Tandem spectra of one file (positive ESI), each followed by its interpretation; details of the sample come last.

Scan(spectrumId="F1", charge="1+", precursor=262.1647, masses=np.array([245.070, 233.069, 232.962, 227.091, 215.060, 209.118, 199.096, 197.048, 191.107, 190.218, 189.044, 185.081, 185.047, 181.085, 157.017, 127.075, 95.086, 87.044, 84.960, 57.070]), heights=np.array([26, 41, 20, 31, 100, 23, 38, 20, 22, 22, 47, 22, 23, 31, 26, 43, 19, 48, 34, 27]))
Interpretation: The ion is C12H24NO5+. A better scan would help confirm this. RT = 0.8 min

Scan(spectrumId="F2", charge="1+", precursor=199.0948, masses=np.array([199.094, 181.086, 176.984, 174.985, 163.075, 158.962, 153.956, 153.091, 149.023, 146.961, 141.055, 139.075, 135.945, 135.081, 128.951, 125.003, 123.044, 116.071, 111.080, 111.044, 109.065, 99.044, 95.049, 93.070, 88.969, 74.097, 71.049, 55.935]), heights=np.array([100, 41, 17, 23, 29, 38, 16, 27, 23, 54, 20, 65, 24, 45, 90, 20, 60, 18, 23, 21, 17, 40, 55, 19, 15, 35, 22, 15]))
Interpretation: Neutral losses: H2O to 181.086, C2H4O2 to 139.075. By mass alone: 93.070 C7H9+. RT = 0.9 min

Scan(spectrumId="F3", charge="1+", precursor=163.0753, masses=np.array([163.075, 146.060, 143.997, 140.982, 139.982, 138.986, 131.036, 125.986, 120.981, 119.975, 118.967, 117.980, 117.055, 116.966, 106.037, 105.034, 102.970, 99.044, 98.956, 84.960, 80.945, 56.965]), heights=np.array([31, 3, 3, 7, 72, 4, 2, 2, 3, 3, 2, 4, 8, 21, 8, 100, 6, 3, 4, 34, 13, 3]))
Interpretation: The ion is C10H11O2+. Much of the strong signal is not assigned to this ion. RT = 0.9 min

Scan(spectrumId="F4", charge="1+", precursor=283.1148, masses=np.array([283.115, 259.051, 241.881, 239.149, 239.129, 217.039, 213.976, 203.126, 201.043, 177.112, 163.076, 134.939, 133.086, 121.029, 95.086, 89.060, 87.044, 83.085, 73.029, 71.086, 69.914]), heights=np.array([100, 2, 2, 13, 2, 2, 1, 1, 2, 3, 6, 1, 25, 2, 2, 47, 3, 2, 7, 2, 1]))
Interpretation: Best ion formula, uncertain: C12H20NaO6+. Estimated probability 0.52. RT = 0.9 min.
Peak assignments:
  283.115: C12H20NaO6+ (precursor)
  177.112: C8H17O4+
  163.076: C10H11O2+
  133.086: C6H13O3+
  95.086: C7H11+
  89.060: C4H9O2+
  87.044: C4H7O2+
  73.029: C3H5O2+

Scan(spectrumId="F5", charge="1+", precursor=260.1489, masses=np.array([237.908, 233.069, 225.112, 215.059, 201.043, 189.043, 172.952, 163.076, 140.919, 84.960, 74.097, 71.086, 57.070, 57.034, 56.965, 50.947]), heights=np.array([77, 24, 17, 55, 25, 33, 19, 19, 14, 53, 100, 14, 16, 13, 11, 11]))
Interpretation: Best ion formula, uncertain: C12H22NO5+. Much of the strong signal is not assigned to this ion. RT = 0.9 min

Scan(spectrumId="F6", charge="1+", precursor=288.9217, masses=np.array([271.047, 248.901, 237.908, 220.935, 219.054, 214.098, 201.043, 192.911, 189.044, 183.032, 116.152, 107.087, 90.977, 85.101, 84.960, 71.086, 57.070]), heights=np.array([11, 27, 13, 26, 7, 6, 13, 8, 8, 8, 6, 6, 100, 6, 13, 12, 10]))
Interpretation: Likely inorganic or metal-containing ion. Estimated probability 0.80. RT = 0.9 min

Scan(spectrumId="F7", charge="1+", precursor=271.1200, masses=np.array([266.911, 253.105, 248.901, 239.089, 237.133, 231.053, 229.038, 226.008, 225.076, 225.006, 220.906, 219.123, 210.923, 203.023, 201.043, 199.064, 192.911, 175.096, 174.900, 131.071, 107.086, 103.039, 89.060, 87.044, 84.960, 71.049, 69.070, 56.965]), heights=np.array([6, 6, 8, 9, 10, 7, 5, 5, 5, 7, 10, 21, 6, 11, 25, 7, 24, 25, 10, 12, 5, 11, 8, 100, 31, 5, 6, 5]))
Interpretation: By mass alone: 107.086 C8H11+, 89.060 C4H9O2+, 87.044 C4H7O2+, 69.070 C5H9+. RT = 0.9 min

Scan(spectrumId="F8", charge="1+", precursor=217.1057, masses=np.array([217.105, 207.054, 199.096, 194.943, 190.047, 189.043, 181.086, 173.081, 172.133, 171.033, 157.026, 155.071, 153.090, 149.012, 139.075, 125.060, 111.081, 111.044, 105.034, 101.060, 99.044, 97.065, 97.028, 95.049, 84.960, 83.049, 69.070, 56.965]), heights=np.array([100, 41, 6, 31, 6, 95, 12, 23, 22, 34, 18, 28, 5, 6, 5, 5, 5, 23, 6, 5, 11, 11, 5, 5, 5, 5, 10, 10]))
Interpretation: Best ion formula, uncertain: C9H14N4NaO+. A better scan would help confirm this. Much of the strong signal is not assigned to this ion. RT = 0.9 min

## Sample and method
Organism: Homo sapiens
Instrument: Q Exactive
This injection: time: day 1; extract: ethanol-water (9:1); method: C18 reverse phase, positive ESI, Q Exactive; material: oral cavity swab
